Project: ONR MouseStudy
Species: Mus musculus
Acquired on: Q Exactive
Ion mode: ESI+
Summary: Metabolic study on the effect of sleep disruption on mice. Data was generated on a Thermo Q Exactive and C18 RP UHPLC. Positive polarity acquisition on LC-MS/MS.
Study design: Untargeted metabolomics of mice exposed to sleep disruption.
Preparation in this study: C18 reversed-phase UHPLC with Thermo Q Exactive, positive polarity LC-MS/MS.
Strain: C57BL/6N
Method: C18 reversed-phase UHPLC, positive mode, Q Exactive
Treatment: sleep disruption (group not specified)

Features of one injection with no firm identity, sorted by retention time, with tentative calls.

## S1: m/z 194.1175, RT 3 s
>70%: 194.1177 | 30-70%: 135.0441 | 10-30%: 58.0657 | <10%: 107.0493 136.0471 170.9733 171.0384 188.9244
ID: Ion formula C11H16NO2+; adduct and structure open. This scan alone may not settle the call. Estimated probability 0.98.
Peak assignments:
58.0657 C3H8N+
107.0493 C7H7O+
135.0441 C8H7O2+
194.1177 precursor
Possible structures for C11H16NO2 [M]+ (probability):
(4-carboxyphenyl)methyl-trimethylazanium, C[N+](C)(C)Cc1ccc(C(=O)O)cc1 30%
(3-carboxyphenyl)methyl-trimethylazanium, C[N+](C)(C)Cc1cccc(C(=O)O)c1 3%
something else 67%

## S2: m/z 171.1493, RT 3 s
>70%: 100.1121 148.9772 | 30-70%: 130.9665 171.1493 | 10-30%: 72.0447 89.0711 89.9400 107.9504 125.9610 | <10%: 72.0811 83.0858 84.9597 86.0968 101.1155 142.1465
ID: Ion C9H19N2O+, likely [M+H]+ of C9H18N2O; structure open. Much of the strong signal is not assigned to this ion.

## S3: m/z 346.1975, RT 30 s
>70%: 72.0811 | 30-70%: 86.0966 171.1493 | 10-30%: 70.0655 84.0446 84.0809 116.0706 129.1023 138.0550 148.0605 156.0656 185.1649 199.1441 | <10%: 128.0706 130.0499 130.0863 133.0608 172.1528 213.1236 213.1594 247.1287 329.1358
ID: Tentatively Val-Val-Glu, CC(C)C(N)C(=O)NC(C(=O)NC(CCC(=O)O)C(=O)O)C(C)C or a related isomer (C15H27N3O6, [M+H]+). Estimated probability 0.51.
Peak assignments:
70.0655 C4H8N+
72.0811 C4H10N+
84.0446 C4H6NO+
84.0809 C5H10N+
86.0966 C5H12N+
116.0706 C5H10NO2+
128.0706 C6H10NO2+
129.1023 C6H13N2O+
130.0499 C5H8NO3+
130.0863 C6H12NO2+
133.0608 C4H9N2O3+
138.0550 C7H8NO2+
148.0605 C5H10NO4+
156.0656 C7H10NO3+
171.1493 C9H19N2O+
185.1649 C10H21N2O+
199.1441 C10H19N2O2+
213.1236 C10H17N2O3+
213.1594 C11H21N2O2+
247.1287 C10H19N2O5+

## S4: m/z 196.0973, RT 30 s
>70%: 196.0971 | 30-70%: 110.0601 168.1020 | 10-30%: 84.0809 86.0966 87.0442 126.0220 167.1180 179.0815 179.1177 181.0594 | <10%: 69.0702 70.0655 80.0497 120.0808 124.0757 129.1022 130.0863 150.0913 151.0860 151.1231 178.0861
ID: Ion formula C10H14NO3+; adduct and structure open. This scan alone may not settle the call. Estimated probability 0.95.
Peak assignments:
69.0702 C5H9+
70.0655 C4H8N+
80.0497 C5H6N+
84.0809 C5H10N+
87.0442 C4H7O2+
110.0601 C6H8NO+
120.0808 C8H10N+
124.0757 C7H10NO+
130.0863 C6H12NO2+
150.0913 C9H12NO+
168.1020 C9H14NO2+
178.0861 C10H12NO2+
196.0971 precursor

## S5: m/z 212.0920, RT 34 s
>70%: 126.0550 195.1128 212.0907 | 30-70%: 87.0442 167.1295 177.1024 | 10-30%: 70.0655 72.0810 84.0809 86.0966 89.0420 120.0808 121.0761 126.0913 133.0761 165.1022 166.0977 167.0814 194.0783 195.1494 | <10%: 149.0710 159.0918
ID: Ion formula C10H14NO4+; adduct and structure open. This scan alone may not settle the call.

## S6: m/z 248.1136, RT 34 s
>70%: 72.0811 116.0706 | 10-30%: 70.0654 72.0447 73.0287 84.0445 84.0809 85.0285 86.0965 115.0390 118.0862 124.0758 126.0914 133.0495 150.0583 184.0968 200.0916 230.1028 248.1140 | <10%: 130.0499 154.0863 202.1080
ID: Tentative composition C10H18NO6+. Likely class: Carboxylic acids and derivatives. Estimated probability 0.81.
Peak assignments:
70.0654 C4H8N+
72.0447 C3H6NO+
72.0811 C4H10N+
73.0287 C3H5O2+
84.0445 C4H6NO+
84.0809 C5H10N+
85.0285 C4H5O2+
86.0965 C5H12N+
115.0390 C5H7O3+
116.0706 C5H10NO2+
118.0862 C5H12NO2+
124.0758 C7H10NO+
126.0914 C7H12NO+
130.0499 C5H8NO3+
133.0495 C5H9O4+
154.0863 C8H12NO2+
184.0968 C9H14NO3+
200.0916 C9H14NO4+
202.1080 C9H16NO4+
230.1028 C10H16NO5+
248.1140 precursor

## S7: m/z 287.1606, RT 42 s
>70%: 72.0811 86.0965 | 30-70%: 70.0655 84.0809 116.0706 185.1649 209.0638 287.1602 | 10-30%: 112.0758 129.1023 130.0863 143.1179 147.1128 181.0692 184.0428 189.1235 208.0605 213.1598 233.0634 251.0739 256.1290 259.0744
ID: Tentative composition C13H23N2O5+. Likely class: Carboxylic acids and derivatives. Estimated probability 0.50.
Peak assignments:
70.0655 C4H8N+
72.0811 C4H10N+
84.0809 C5H10N+
86.0965 C5H12N+
112.0758 C6H10NO+
116.0706 C5H10NO2+
129.1023 C6H13N2O+
130.0863 C6H12NO2+
143.1179 C7H15N2O+
185.1649 C10H21N2O+
189.1235 C8H17N2O3+
213.1598 C11H21N2O2+
287.1602 precursor

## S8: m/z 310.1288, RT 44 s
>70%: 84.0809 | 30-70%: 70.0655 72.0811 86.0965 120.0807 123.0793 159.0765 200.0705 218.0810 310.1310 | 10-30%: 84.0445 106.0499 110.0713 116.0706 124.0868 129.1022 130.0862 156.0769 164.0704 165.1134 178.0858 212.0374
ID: Tentative composition C15H20NO6+. This ion alone may not settle the call. Estimated probability 0.74.
Peak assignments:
70.0655 C4H8N+
72.0811 C4H10N+
84.0445 C4H6NO+
84.0809 C5H10N+
86.0965 C5H12N+
106.0499 C3H8NO3+
116.0706 C5H10NO2+
120.0807 C8H10N+
123.0793 C8H11O+
130.0862 C6H12NO2+
164.0704 C9H10NO2+
178.0858 C10H12NO2+
200.0705 C12H10NO2+
218.0810 C12H12NO3+
310.1310 precursor

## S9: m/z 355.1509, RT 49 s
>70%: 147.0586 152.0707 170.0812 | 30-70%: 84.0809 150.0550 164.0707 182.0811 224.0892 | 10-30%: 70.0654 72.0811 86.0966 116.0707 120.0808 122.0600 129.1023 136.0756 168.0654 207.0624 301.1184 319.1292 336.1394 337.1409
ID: Tentative composition C16H23N2O7+. This scan alone may not settle the call. Estimated probability 0.73.
Peak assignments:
70.0654 C4H8N+
72.0811 C4H10N+
84.0809 C5H10N+
86.0966 C5H12N+
116.0707 C5H10NO2+
120.0808 C8H10N+
122.0600 C7H8NO+
129.1023 C6H13N2O+
136.0756 C8H10NO+
150.0550 C8H8NO2+
152.0707 C8H10NO2+
164.0707 C9H10NO2+
168.0654 C8H10NO3+
170.0812 C8H12NO3+
182.0811 C9H12NO3+
207.0624 C6H11N2O6+
301.1184 C16H17N2O4+
319.1292 C16H19N2O5+
337.1409 C16H21N2O6+

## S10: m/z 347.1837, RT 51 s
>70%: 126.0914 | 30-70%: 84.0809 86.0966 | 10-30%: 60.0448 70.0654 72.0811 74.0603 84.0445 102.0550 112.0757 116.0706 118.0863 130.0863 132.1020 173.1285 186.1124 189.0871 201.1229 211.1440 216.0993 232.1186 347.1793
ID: Low-mass fragments fit 118.0863 C5H12NO2+, 116.0706 C5H10NO2+, 102.0550 C4H8NO2+, 86.0966 C5H12N+, 84.0809 C5H10N+, 84.0445 C4H6NO+, 74.0603 C3H8NO+, 72.0811 C4H10N+, 70.0654 C4H8N+, 60.0448 C2H6NO+.

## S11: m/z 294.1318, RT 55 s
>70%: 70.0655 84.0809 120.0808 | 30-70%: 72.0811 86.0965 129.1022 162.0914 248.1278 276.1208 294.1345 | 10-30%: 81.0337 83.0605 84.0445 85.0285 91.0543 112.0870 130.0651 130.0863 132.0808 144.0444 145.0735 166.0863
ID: Tentative composition C15H20NO5+. Estimated probability 0.72.
Peak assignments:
70.0655 C4H8N+
72.0811 C4H10N+
81.0337 C5H5O+
84.0445 C4H6NO+
84.0809 C5H10N+
85.0285 C4H5O2+
86.0965 C5H12N+
91.0543 C7H7+
120.0808 C8H10N+
130.0651 C9H8N+
130.0863 C6H12NO2+
132.0808 C9H10N+
144.0444 C9H6NO+
162.0914 C10H12NO+
166.0863 C9H12NO2+
248.1278 C14H18NO3+
294.1345 precursor

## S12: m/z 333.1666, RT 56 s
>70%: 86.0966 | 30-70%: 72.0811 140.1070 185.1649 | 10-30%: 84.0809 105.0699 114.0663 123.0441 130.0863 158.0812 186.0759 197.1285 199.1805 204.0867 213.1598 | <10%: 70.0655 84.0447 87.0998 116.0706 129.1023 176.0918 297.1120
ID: Mass differences fit C8H13NO5 to 130.0863. Low-mass fragments fit 116.0706 C5H10NO2+, 105.0699 C8H9+, 86.0966 C5H12N+, 84.0809 C5H10N+, 84.0447 C4H6NO+, 72.0811 C4H10N+, 70.0655 C4H8N+.

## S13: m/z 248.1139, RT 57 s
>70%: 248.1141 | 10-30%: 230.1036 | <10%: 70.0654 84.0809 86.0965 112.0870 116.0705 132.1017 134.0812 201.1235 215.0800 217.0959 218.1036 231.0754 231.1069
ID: Ion C10H18NO6+, likely [M+H]+ of C10H17NO6; structure open. This scan alone may not settle the call. Estimated probability 0.71.
Peak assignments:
70.0654 C4H8N+
84.0809 C5H10N+
86.0965 C5H12N+
116.0705 C5H10NO2+
132.1017 C6H14NO2+
134.0812 C5H12NO3+
215.0800 C9H13NO5+•
218.1036 C9H16NO5+
230.1036 C10H16NO5+
248.1141 precursor
Possible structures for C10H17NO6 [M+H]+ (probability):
O=C(O)C1CCCN1C1OCC(O)C(O)C1O 8%
O=C(O)C1CCCN1C1OC(CO)C(O)C1O (in silico) 5%
O=C(OC1C(CO)OC(O)C1O)C1CCCN1 4%
something else 83%

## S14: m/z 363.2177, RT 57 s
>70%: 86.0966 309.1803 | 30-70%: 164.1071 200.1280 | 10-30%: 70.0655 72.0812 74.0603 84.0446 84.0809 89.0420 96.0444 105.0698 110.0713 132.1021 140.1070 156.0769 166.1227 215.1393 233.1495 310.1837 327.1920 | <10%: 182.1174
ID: Low-mass fragments fit 105.0698 C8H9+, 86.0966 C5H12N+, 84.0809 C5H10N+, 84.0446 C4H6NO+, 74.0603 C3H8NO+, 72.0812 C4H10N+, 70.0655 C4H8N+.

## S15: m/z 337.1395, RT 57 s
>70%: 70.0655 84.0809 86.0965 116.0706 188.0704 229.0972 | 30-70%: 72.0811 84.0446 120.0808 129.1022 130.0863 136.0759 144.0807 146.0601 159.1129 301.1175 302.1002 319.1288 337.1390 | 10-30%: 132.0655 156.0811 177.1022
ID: Ion C16H21N2O6+, likely [M+H]+ of C16H20N2O6; structure open. Estimated probability 0.88.
Peak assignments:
70.0655 C4H8N+
72.0811 C4H10N+
84.0446 C4H6NO+
84.0809 C5H10N+
86.0965 C5H12N+
116.0706 C5H10NO2+
120.0808 C8H10N+
129.1022 C6H13N2O+
130.0863 C6H12NO2+
132.0655 C5H10NO3+
136.0759 C8H10NO+
144.0807 C10H10N+
146.0601 C9H8NO+
156.0811 C11H10N+
159.1129 C7H15N2O2+
177.1022 C10H13N2O+
188.0704 C11H10NO2+
229.0972 C13H13N2O2+
301.1175 C16H17N2O4+
302.1002 C16H16NO5+
319.1288 C16H19N2O5+
337.1390 precursor
